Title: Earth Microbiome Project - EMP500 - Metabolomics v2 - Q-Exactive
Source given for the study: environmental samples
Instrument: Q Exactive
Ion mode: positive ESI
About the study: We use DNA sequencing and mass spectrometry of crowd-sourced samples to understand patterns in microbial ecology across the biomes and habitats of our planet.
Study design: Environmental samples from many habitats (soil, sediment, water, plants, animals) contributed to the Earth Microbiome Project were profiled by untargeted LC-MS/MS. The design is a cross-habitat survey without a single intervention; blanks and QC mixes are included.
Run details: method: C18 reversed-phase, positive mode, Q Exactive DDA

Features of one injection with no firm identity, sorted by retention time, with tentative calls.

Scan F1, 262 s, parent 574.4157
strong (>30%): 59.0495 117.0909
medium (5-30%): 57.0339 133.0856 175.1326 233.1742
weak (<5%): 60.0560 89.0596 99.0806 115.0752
C27H60NO11+; most likely C27H56O11 as [M+NH4]+. No structure assigned.
Candidates for C27H56O11 [M+NH4]+, with the chance of each: CC(CO)OCC(C)OCC(C)OCC(C)OCC(C)OCC(C)OCC(C)OCCOCCOCCO (in silico): 0.11 | CC(O)COC(C)COC(C)COC(C)COC(C)COC(C)COC(C)COC(C)COC(CO)CO (in silico): 0.06 | not listed: 0.83
Assigned peaks: 57.0339 C3H5O+ | 59.0495 C3H7O+ | 117.0909 C6H13O2+ | 133.0856 C6H13O3+ | 175.1326 C9H19O3+ | 233.1742 C12H25O4+

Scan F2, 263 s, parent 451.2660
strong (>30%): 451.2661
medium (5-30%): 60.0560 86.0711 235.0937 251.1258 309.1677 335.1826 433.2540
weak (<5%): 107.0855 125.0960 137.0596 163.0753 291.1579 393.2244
C23H40NaO7+; most likely C23H40O7 as [M+Na]+. No structure assigned. A better scan would help confirm this.
Assigned peaks: 107.0855 C8H11+ | 125.0960 C8H13O+ | 137.0596 C8H9O2+ | 163.0753 C10H11O2+ | 235.0937 C11H16NaO4+ | 251.1258 C12H20NaO4+ | 309.1677 C15H26NaO5+ | 335.1826 C17H28NaO5+ | 393.2244 C20H34NaO6+ (C3H6O lost) | 451.2661 C23H40NaO7+ precursor

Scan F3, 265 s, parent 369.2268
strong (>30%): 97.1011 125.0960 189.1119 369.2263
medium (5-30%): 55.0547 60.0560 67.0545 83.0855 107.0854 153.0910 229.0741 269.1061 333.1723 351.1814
Ion formula probably C20H33O6+. Another ion of the same compound would help confirm this.
Assigned peaks: 55.0547 C4H7+ | 67.0545 C5H7+ | 83.0855 C6H11+ | 97.1011 C7H13+ | 107.0854 C8H11+ | 125.0960 C8H13O+ | 153.0910 C9H13O2+ | 189.1119 C9H17O4+ | 369.2263 C20H33O6+ precursor

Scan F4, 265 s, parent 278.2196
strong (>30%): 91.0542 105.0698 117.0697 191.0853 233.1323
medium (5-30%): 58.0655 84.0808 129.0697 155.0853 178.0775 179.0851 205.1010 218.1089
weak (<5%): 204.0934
Low-mass fragments fit 84.0808 C5H10N+, 58.0655 C3H8N+. Often a marker: 84.0808 (lysine or pipecolate immonium); isomers are possible. No formula scored well. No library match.

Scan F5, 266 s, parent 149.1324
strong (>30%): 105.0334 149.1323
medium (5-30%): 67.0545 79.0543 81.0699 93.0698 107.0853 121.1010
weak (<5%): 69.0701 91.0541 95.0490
Composition C11H17+; not identified further.

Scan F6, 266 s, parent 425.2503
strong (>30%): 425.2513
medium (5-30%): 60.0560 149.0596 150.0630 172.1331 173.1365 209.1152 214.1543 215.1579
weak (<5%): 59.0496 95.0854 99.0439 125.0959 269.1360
Low-mass fragments fit 172.1331 C9H18NO2+, 125.0959 C8H13O+, 99.0439 C5H7O2+, 95.0854 C7H11+, 59.0496 C3H7O+. No formula scored well. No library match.

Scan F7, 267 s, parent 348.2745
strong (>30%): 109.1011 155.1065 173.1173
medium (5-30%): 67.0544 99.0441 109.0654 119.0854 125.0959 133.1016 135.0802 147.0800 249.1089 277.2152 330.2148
C18H38NO5+; most likely C18H34O5 as [M+NH4]+. No structure assigned.
Assigned peaks: 67.0544 C5H7+ | 99.0441 C5H7O2+ | 109.0654 C7H9O+ | 109.1011 C8H13+ | 119.0854 C9H11+ | 125.0959 C8H13O+ | 133.1016 C10H13+ | 135.0802 C9H11O+ | 147.0800 C10H11O+ | 155.1065 C9H15O2+ | 173.1173 C9H17O3+ | 277.2152 C18H29O2+ (H9NO3 lost)

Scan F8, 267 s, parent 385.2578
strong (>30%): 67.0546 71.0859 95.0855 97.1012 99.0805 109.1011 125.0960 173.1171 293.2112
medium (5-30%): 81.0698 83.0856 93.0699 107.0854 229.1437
Ion formula probably C21H37O6+.
Assigned peaks: 67.0546 C5H7+ | 71.0859 C5H11+ | 81.0698 C6H9+ | 83.0856 C6H11+ | 93.0699 C7H9+ | 95.0855 C7H11+ | 97.1012 C7H13+ | 99.0805 C6H11O+ | 107.0854 C8H11+ | 109.1011 C8H13+ | 125.0960 C8H13O+ | 173.1171 C9H17O3+ | 229.1437 C12H21O4+ | 293.2112 C18H29O3+ (C3H8O3 lost)

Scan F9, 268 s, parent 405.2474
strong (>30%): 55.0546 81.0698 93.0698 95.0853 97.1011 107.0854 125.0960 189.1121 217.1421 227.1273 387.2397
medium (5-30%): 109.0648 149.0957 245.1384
Ion formula probably C20H37O8+.
Assigned peaks: 55.0546 C4H7+ | 81.0698 C6H9+ | 93.0698 C7H9+ | 95.0853 C7H11+ | 97.1011 C7H13+ | 107.0854 C8H11+ | 109.0648 C7H9O+ | 125.0960 C8H13O+ | 149.0957 C10H13O+ | 189.1121 C9H17O4+ | 227.1273 C12H19O4+ | 245.1384 C12H21O5+

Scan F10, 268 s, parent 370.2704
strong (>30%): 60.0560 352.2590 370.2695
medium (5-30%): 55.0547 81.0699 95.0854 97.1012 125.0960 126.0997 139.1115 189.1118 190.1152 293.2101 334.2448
Ion formula probably C19H36N3O4+.
Assigned peaks: 55.0547 C4H7+ | 81.0699 C6H9+ | 95.0854 C7H11+ | 97.1012 C7H13+ | 125.0960 C8H13O+ | 139.1115 C9H15O+ | 189.1118 C9H17O4+ | 293.2101 C18H29O3+ (CH7N3O lost) | 352.2590 C19H34N3O3+ (H2O lost) | 370.2695 C19H36N3O4+ precursor

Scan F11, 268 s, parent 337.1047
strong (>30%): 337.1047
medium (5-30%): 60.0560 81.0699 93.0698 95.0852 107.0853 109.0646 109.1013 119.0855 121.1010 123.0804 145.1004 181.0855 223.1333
Ion formula probably C15H22KO6+.
Assigned peaks: 81.0699 C6H9+ | 93.0698 C7H9+ | 95.0852 C7H11+ | 107.0853 C8H11+ | 109.0646 C7H9O+ | 109.1013 C8H13+ | 119.0855 C9H11+ | 121.1010 C9H13+ | 123.0804 C8H11O+ | 145.1004 C11H13+ | 181.0855 C10H13O3+ | 223.1333 C13H19O3+ | 337.1047 C15H22KO6+ precursor

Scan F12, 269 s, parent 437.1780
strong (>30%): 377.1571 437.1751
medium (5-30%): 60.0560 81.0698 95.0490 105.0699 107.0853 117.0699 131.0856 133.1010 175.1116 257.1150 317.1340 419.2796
Neutral losses: C2H4O2 to 377.1571, C6H12O6 to 257.1150. Low-mass fragments fit 133.1010 C10H13+, 131.0856 C10H11+, 117.0699 C9H9+, 107.0853 C8H11+, 105.0699 C8H9+, 95.0490 C6H7O+, 81.0698 C6H9+. No formula scored well. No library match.

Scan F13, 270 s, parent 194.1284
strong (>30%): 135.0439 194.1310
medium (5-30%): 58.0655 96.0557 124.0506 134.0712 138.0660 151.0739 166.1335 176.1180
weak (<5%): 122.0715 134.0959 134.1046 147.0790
Neutral losses: H2O to 176.1180, CO to 166.1335, C4H8 to 138.0660. Low-mass fragments fit 166.1335 C9H16N3+, 138.0660 C6H8N3O+, 134.0959 C9H12N+, 134.0712 C7H8N3+, 124.0506 C5H6N3O+, 122.0715 C6H8N3+, 96.0557 C4H6N3+, 58.0655 C3H8N+. No formula scored well. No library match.

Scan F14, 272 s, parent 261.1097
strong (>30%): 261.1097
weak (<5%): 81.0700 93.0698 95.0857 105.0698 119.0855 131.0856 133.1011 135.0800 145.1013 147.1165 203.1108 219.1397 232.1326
C13H18NaO4+; most likely C13H18O4 as [M+Na]+. No structure assigned. A better scan would help confirm this.
Assigned peaks: 81.0700 C6H9+ | 93.0698 C7H9+ | 95.0857 C7H11+ | 105.0698 C8H9+ | 119.0855 C9H11+ | 131.0856 C10H11+ | 133.1011 C10H13+ | 135.0800 C9H11O+ | 145.1013 C11H13+ | 147.1165 C11H15+ | 261.1097 C13H18NaO4+ precursor

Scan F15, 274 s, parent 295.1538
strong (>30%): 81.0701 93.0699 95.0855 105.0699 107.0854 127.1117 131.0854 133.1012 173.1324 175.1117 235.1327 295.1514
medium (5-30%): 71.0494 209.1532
Neutral losses: C2H4O2 to 235.1327, C3H2O3 to 209.1532, C6H10O5 to 133.1012. Formula candidates: C16H23O5+, score 0.84. If right, neutral C16H22O5, [M+H]+. If C16H23O5+: peaks explained: 235.1327 C14H19O3+, 209.1532 C13H21O2+, 175.1117 C12H15O+, 173.1324 C13H17+, 133.1012 C10H13+, 131.0854 C10H11+, 127.1117 C8H15O+, 107.0854 C8H11+, 105.0699 C8H9+, 95.0855 C7H11+, 93.0699 C7H9+, 81.0701 C6H9+, 71.0494 C4H7O+. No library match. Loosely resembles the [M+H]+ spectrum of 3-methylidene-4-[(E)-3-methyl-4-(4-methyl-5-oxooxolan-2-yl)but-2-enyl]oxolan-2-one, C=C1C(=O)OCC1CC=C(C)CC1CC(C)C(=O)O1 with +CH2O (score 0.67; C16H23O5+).
